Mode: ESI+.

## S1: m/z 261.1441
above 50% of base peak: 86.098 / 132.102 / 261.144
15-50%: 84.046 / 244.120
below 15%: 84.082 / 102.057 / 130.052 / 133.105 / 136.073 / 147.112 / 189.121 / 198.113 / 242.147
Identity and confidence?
The ion is C11H21N2O5+. This scan alone may not settle the call. Retention 117 s.

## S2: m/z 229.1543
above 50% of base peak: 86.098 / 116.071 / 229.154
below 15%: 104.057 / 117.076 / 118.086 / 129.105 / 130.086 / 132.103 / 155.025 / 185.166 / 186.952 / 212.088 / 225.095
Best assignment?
The ion is C11H21N2O3+. This scan alone may not settle the call. Retention 118 s.

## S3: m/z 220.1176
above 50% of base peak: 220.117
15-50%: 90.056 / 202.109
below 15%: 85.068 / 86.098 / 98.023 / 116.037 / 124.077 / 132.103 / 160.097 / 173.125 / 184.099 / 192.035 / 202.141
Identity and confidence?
The ion is C9H18NO5+. Retention 108 s.

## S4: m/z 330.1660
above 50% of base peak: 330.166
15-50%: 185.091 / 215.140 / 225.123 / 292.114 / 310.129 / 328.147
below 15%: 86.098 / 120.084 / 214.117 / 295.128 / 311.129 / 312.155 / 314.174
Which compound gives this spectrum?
Best ion formula, uncertain: C14H24N3O6+. This scan alone may not settle the call. Retention 108 s.

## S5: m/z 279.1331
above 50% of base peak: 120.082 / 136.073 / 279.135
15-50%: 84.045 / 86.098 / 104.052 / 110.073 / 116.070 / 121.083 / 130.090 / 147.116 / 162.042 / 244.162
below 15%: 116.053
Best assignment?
Best ion formula, uncertain: C14H19N2O4+. Retention 115 s.

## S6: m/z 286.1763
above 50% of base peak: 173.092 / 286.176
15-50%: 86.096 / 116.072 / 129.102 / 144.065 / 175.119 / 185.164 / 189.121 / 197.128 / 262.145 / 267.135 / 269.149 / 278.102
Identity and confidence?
Best ion formula, uncertain: C13H24N3O4+. This scan alone may not settle the call. Retention 112 s.

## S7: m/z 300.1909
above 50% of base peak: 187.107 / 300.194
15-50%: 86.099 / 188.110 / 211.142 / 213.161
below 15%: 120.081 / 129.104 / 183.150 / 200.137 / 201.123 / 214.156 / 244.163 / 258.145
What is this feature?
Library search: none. Formula: undetermined. Neutral losses: C3H6 to 258.145. By mass alone: 120.081 C8H10N+. Retention 114 s.

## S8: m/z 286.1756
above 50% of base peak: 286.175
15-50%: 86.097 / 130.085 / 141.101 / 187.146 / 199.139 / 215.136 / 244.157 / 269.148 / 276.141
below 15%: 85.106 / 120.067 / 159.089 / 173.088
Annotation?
The ion is C13H24N3O4+. This scan alone may not settle the call. Retention 109 s.

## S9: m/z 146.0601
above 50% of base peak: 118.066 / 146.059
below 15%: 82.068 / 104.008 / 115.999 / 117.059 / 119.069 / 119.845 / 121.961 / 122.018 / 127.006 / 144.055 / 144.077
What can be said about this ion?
The ion is C9H8NO+. This scan alone may not settle the call. Retention 116 s.
Peak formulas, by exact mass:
- 118.066 = C8H8N+ (loss of CO)
- 146.059 = C9H8NO+ (precursor)

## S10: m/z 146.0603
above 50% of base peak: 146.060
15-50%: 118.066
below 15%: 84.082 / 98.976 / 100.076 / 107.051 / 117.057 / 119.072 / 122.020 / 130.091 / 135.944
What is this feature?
The ion is C9H8NO+. This scan alone may not settle the call. Retention 115 s.

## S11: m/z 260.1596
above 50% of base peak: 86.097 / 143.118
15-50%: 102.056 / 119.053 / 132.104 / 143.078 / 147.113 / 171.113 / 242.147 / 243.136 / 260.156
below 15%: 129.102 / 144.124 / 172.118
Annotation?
Ion C11H22N3O4+, likely [M+H]+ of C11H21N3O4; structure open. Retention 108 s.

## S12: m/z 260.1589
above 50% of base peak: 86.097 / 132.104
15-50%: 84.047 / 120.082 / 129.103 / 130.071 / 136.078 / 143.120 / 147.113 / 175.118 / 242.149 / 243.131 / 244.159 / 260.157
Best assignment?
The ion is C11H22N3O4+. This scan alone may not settle the call. Much of the strong signal is not assigned to this ion. Retention 111 s.

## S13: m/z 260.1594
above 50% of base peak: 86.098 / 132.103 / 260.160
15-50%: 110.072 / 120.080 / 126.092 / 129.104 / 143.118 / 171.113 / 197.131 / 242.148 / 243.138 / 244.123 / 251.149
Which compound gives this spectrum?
Best ion formula, uncertain: C11H22N3O4+. Retention 109 s.

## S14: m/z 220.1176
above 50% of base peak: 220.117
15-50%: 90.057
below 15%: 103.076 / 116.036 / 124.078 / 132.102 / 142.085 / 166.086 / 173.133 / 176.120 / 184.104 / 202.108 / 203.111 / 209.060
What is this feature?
The ion is C9H18NO5+. Retention 110 s.

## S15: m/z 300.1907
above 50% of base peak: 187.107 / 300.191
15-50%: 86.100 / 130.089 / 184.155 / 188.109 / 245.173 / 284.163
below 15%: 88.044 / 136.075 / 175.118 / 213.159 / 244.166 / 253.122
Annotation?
Ion C14H26N3O4+, likely [M+H]+ of C14H25N3O4; structure open. This scan alone may not settle the call. Retention 116 s.
Possible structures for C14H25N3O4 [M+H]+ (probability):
- Ala-Pro-Ile, CCC(C)C(NC(=O)C1CCCN1C(=O)C(C)N)C(=O)O 0.09
- Ala-Pro-Leu, CC(C)CC(NC(=O)C1CCCN1C(=O)C(C)N)C(=O)O 0.04
- something else 0.87
Peak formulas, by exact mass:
- 136.075 = C8H10NO+
- 187.107 = C8H15N2O3+
- 213.159 = C11H21N2O2+ (loss of C3H5NO2)
- 244.166 = C11H22N3O3+ (loss of C3H4O)
- 245.173 = C13H25O4+ (loss of CHN3)
- 300.191 = C14H26N3O4+ (precursor)

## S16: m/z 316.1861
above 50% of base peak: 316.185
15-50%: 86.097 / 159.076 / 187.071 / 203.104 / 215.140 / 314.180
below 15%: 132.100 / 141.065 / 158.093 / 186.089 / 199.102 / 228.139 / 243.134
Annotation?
Best ion formula, uncertain: C14H26N3O5+. Retention 111 s.

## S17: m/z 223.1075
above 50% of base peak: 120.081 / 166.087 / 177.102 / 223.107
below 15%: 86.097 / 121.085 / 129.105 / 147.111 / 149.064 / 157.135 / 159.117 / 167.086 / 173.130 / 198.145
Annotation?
The ion is C11H15N2O3+. Class: Carboxylic acids and derivatives. This scan alone may not settle the call. Retention 114 s.
Peak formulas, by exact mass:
- 86.097 = C5H12N+
- 120.081 = C8H10N+
- 177.102 = C10H13N2O+ (loss of CH2O2)
- 223.107 = C11H15N2O3+ (precursor)

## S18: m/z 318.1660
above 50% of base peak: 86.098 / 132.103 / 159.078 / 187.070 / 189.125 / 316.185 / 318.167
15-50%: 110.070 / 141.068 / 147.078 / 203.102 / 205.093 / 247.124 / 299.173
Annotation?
Best ion formula, uncertain: C13H24N3O6+. Retention 115 s.

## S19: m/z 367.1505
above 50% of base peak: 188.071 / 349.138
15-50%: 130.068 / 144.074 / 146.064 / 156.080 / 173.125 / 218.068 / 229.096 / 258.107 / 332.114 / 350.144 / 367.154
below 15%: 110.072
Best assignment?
Ion C17H23N2O7+, likely [M+H]+ of C17H22N2O7; structure open. This scan alone may not settle the call. Retention 111 s.
Possible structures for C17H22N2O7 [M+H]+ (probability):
- 1-beta-D-Glucopyranosyl-L-tryptophan, NC(Cc1cn(C2OC(CO)C(O)C(O)C2O)c2ccccc12)C(=O)O 0.30
- something else 0.70
Peak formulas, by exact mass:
- 156.080 = C11H10N+
- 188.071 = C11H10NO2+
- 218.068 = C11H10N2O3+•
- 229.096 = C13H13N2O2+
- 332.114 = C17H18NO6+ (loss of H2O + NH3)
- 349.138 = C17H21N2O6+ (loss of H2O)

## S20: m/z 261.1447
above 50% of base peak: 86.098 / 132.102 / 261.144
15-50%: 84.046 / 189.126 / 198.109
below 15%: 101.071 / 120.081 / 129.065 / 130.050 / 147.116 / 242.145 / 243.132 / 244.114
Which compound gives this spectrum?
The ion is C11H21N2O5+. This scan alone may not settle the call. Retention 116 s.

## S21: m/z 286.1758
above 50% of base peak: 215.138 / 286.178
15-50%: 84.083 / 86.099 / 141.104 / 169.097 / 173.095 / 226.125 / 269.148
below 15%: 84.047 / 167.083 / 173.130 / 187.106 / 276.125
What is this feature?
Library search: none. Formula: undetermined. Neutral losses: NH3 to 269.148. Retention 108 s.

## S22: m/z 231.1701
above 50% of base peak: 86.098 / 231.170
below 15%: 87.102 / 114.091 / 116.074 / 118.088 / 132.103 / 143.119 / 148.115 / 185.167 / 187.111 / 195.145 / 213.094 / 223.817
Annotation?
The ion is C11H23N2O3+. This scan alone may not settle the call. Retention 114 s.

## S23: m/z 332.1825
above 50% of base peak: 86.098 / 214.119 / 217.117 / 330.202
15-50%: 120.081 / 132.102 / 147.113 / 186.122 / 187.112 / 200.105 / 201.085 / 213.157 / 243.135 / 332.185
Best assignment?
Ion C14H26N3O6+, likely [M+H]+ of C14H25N3O6; structure open. This scan alone may not settle the call. Retention 118 s.
Peak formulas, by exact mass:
- 120.081 = C8H10N+
- 132.102 = C6H14NO2+
- 147.113 = C6H15N2O2+
- 187.112 = C13H15O+
- 214.119 = C9H16N3O3+
- 217.117 = C9H17N2O4+
- 243.135 = C14H17N3O+•

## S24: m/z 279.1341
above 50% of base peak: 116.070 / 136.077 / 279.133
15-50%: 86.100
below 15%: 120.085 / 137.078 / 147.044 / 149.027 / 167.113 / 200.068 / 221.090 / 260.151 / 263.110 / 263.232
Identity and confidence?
Best ion formula, uncertain: C14H19N2O4+. Retention 113 s.

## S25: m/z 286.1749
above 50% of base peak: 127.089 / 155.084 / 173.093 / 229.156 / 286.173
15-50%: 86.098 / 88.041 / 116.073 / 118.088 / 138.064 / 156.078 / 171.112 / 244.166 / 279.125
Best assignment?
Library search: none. Formula: undetermined. Retention 119 s.

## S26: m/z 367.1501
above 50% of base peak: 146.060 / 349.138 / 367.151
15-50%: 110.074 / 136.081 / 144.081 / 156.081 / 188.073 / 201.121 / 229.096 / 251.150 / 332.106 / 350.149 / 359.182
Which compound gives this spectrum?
Best ion formula, uncertain: C17H23N2O7+. Retention 114 s.
Possible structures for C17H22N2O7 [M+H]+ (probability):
- N-(1-Deoxy-1-fructosyl)tryptophan, O=C(O)C(Cc1c[nH]c2ccccc12)NCC1(O)OC(CO)C(O)C1O 0.31
- O=C(O)C(Cc1c[nH]c2ccccc12)NCC(=O)C(O)C(O)C(O)CO 0.12
- O=C(O)C(CC1=C2C=CC=CC2N=C1)NCC1(O)OCC(O)C(O)C1O 0.05
- O=C(O)C(Cc1c[nH]c2ccccc12)NCC1(O)OCC(O)C(O)C1O 0.04
- O=C(O)C(Cc1c[nH]c2ccccc12)NC1(CO)OCC(O)C(O)C1O 0.04
- something else 0.44
Peak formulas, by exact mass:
- 144.081 = C10H10N+
- 146.060 = C9H8NO+
- 156.081 = C11H10N+
- 229.096 = C13H13N2O2+
- 251.150 = C14H21NO3+•
- 349.138 = C17H21N2O6+ (loss of H2O)
- 367.151 = C17H23N2O7+ (precursor)

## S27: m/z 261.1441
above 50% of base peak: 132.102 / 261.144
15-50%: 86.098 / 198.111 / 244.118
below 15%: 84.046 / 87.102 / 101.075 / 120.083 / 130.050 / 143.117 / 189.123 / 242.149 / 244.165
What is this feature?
Tentatively gamma-Glutamylleucine, CC(C)CC(NC(=O)CCC(N)C(=O)O)C(=O)O or a related isomer (C11H20N2O5, [M+H]+). Class: Carboxylic acids and derivatives. Retention 118 s.
Possible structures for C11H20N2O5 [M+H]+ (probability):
- gamma-Glutamylleucine, CC(C)CC(NC(=O)CCC(N)C(=O)O)C(=O)O 0.53
- gamma-Glu-Ile, CCC(C)C(NC(=O)CCC(N)C(=O)O)C(=O)O 0.14
- something else 0.33
Peak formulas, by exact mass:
- 130.050 = C5H8NO3+
- 132.102 = C6H14NO2+
- 189.123 = C8H17N2O3+ (loss of C3H4O2)
- 198.111 = C10H16NO3+ (loss of CH5NO2)
- 244.118 = C11H18NO5+ (loss of NH3)
- 261.144 = C11H21N2O5+ (precursor)

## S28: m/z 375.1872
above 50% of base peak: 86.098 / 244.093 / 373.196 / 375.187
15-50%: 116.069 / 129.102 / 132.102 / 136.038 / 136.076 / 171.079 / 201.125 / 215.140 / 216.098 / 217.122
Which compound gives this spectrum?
Ion C15H27N4O7+, likely [M+H]+ of C15H26N4O7; structure open. This scan alone may not settle the call. Retention 114 s.
Peak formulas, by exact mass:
- 116.069 = C5H10NO2+
- 129.102 = C6H13N2O+
- 132.102 = C6H14NO2+
- 136.038 = C5H4N4O+•
- 136.076 = C8H10NO+
- 171.079 = C10H9N3+•
- 201.125 = C12H15N3+•
- 215.140 = C10H19N2O3+
- 216.098 = C8H14N3O4+
- 244.093 = C9H14N3O5+
- 375.187 = C15H27N4O7+ (precursor)

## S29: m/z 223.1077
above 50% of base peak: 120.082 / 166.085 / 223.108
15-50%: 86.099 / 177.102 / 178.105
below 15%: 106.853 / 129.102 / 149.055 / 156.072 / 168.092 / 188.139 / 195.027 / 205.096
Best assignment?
[M+H]+ of C11H14N2O3; probably Glycyl-phenylalanine, NCC(=O)NC(Cc1ccccc1)C(=O)O or a near isomer. Class: Carboxylic acids and derivatives. This scan alone may not settle the call. Retention 113 s.
Possible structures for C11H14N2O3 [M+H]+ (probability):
- Glycyl-phenylalanine, NCC(=O)NC(Cc1ccccc1)C(=O)O 0.84
- something else 0.16
Peak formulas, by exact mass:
- 166.085 = C9H12NO2+ (loss of C2H3NO)
- 177.102 = C10H13N2O+ (loss of CH2O2)
- 205.096 = C11H13N2O2+ (loss of H2O)
- 223.108 = C11H15N2O3+ (precursor)

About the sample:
Organism: Mus musculus
Acquired on: maXis
Preparation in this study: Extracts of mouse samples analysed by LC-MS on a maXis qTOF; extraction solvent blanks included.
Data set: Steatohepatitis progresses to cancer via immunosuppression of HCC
Tags: HCC, NAFLD, NASH
Repository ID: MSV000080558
